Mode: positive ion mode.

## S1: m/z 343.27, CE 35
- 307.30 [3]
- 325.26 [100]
Best ion formula, uncertain: C20H39O2S+. The call may need more than this one scan. Confidence 0.60. It comes off at 3890 s.

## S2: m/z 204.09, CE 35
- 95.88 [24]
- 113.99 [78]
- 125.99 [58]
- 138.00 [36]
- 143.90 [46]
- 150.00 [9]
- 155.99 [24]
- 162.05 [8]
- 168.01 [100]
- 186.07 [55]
Best ion formula, uncertain: C8H14NO5+. The call may need more than this one scan. It comes off at 3822 s.

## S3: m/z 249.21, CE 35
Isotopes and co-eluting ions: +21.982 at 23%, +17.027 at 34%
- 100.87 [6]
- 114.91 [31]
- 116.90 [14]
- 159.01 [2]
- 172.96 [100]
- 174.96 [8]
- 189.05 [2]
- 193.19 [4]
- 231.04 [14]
Best ion formula, uncertain: C13H29O4+. The call may need more than this one scan. It comes off at 3878 s.

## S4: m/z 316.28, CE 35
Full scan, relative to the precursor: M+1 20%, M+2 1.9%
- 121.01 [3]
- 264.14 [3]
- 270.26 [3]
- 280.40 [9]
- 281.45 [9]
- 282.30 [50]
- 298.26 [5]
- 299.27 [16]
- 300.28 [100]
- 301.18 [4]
Best ion formula, uncertain: C18H38NO3+. The call may need more than this one scan. It comes off at 3880 s.

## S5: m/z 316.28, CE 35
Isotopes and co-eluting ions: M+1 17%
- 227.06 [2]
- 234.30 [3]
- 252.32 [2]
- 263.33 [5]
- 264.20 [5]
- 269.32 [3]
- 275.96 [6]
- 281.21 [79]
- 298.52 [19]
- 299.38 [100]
Best ion formula, uncertain: C18H38NO3+. The call may need more than this one scan. It comes off at 3822 s.

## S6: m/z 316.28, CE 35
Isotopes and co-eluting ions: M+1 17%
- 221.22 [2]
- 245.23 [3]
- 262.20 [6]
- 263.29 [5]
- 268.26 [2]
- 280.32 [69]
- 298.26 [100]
Best ion formula, uncertain: C18H38NO3+. The call may need more than this one scan. It comes off at 3821 s.

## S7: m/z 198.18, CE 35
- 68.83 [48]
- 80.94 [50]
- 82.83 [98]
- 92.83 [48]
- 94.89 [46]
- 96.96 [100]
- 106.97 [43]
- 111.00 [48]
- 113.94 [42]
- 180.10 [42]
Best ion formula, uncertain: C12H24NO+. The call may need more than this one scan. It comes off at 3826 s.

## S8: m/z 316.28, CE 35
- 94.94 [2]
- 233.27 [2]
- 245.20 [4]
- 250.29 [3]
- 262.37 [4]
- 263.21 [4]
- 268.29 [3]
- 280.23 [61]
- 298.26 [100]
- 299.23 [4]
Best ion formula, uncertain: C18H38NO3+. The call may need more than this one scan. It comes off at 3859 s.

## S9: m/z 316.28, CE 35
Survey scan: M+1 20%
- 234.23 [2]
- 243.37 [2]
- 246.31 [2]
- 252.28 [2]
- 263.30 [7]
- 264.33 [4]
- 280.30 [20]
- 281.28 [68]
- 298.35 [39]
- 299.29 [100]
Best ion formula, uncertain: C18H38NO3+. The call may need more than this one scan. It comes off at 3867 s.

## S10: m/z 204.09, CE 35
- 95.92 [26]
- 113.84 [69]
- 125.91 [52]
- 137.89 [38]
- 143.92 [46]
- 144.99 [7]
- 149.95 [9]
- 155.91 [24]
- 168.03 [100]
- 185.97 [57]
Best ion formula, uncertain: C8H14NO5+. The call may need more than this one scan. It comes off at 3849 s.

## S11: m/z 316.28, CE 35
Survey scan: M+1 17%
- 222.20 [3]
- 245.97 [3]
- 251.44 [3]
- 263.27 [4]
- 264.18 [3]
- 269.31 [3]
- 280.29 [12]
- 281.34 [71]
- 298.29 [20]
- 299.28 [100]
Best ion formula, uncertain: C18H38NO3+. The call may need more than this one scan. It comes off at 3830 s.

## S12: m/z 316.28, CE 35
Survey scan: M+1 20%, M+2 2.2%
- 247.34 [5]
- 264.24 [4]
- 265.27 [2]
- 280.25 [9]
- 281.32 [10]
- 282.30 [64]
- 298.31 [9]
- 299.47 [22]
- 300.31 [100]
Best ion formula, uncertain: C18H38NO3+. The call may need more than this one scan. It comes off at 3875 s.

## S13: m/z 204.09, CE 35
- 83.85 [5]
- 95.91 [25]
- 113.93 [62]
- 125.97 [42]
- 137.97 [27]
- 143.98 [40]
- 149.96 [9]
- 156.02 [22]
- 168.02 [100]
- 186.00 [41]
Best ion formula, uncertain: C8H14NO5+. The call may need more than this one scan. It comes off at 3895 s.

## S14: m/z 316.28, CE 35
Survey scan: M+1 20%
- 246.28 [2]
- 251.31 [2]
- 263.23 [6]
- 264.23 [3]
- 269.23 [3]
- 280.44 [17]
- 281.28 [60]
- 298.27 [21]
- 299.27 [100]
Best ion formula, uncertain: C18H38NO3+. The call may need more than this one scan. It comes off at 3863 s.

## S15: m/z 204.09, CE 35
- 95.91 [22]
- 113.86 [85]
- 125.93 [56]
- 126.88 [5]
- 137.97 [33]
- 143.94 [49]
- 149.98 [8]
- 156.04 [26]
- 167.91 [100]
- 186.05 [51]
Best ion formula, uncertain: C8H14NO5+. The call may need more than this one scan. It comes off at 3882 s.

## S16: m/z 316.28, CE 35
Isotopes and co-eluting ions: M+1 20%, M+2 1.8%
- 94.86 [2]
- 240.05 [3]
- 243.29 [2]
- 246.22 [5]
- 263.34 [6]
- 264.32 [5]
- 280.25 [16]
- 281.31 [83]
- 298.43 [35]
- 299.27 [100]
Best ion formula, uncertain: C18H38NO3+. The call may need more than this one scan. It comes off at 3825 s.

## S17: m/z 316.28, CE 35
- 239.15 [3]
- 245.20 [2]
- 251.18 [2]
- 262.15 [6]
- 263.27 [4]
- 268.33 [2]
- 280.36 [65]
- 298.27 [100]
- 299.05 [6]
Best ion formula, uncertain: C18H38NO3+. The call may need more than this one scan. It comes off at 3817 s.

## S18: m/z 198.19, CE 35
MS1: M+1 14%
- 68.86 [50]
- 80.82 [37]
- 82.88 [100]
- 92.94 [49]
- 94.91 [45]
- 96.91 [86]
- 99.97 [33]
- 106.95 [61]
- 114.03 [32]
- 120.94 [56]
Best ion formula, uncertain: C12H24NO+. The call may need more than this one scan. It comes off at 3859 s.

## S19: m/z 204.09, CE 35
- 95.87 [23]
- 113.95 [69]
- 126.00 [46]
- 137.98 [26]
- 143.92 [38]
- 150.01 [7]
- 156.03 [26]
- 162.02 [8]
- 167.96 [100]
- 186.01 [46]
Best ion formula, uncertain: C8H14NO5+. The call may need more than this one scan. It comes off at 3853 s.

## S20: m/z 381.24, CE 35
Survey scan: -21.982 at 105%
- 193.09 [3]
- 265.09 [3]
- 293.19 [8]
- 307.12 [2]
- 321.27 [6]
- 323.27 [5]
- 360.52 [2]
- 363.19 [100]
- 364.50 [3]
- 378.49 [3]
Best ion formula, uncertain: C25H33O3+. The call may need more than this one scan. It comes off at 3887 s.

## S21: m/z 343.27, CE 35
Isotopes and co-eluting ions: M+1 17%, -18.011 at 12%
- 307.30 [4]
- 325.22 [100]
Best ion formula, uncertain: C20H39O2S+. The call may need more than this one scan. It comes off at 3838 s.

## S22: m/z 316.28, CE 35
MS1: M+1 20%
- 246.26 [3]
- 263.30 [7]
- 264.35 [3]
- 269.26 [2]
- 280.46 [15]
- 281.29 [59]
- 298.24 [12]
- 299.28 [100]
Best ion formula, uncertain: C18H38NO3+. The call may need more than this one scan. It comes off at 3871 s.

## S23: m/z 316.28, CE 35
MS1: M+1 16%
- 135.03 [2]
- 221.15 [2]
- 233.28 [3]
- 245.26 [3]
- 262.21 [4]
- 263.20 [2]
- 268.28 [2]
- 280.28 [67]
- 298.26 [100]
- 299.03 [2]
Best ion formula, uncertain: C18H38NO3+. The call may need more than this one scan. It comes off at 3890 s.

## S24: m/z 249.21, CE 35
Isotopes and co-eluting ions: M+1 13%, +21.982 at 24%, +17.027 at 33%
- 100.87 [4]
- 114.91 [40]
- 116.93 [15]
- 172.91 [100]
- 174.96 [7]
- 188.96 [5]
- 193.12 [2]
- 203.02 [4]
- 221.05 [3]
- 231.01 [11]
Best ion formula, uncertain: C13H29O4+. The call may need more than this one scan. It comes off at 3812 s.

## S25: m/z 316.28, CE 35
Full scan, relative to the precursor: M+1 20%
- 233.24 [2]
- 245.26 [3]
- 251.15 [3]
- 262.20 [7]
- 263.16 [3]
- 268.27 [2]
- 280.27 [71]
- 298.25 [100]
Best ion formula, uncertain: C18H38NO3+. The call may need more than this one scan. It comes off at 3863 s.

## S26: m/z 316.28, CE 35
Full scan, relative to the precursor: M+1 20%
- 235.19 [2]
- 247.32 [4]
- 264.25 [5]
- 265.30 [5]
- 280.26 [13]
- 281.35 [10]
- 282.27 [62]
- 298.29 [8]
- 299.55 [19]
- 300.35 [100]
Best ion formula, uncertain: C18H38NO3+. The call may need more than this one scan. It comes off at 3871 s.

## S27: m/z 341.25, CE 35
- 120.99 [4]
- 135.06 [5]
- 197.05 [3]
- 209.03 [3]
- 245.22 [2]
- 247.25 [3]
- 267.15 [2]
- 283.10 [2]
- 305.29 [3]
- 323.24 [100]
Best ion formula, uncertain: C23H33O2+. The call may need more than this one scan. It comes off at 3830 s.

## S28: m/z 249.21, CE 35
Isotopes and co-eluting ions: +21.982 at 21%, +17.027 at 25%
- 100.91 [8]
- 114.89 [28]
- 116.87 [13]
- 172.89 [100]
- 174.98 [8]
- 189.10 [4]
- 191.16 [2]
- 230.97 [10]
Best ion formula, uncertain: C13H29O4+. The call may need more than this one scan. It comes off at 3845 s.

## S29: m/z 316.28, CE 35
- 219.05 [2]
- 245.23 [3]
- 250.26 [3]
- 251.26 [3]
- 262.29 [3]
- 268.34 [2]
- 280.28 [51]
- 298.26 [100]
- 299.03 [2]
Best ion formula, uncertain: C18H38NO3+. The call may need more than this one scan. It comes off at 3894 s.

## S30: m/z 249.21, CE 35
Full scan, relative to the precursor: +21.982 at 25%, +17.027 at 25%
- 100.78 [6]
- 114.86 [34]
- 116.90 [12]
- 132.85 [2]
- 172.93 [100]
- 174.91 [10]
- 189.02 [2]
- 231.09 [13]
Best ion formula, uncertain: C13H29O4+. The call may need more than this one scan. It comes off at 3868 s.

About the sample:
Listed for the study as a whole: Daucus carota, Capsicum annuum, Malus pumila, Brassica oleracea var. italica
Mass spectrometer: LTQ-FT (Thermo Fisher Scientific)
Run details: tissue: flesh of fruit; isolate: KDRI2022_SE62_KP007; organism: Vitis sp.
Dataset: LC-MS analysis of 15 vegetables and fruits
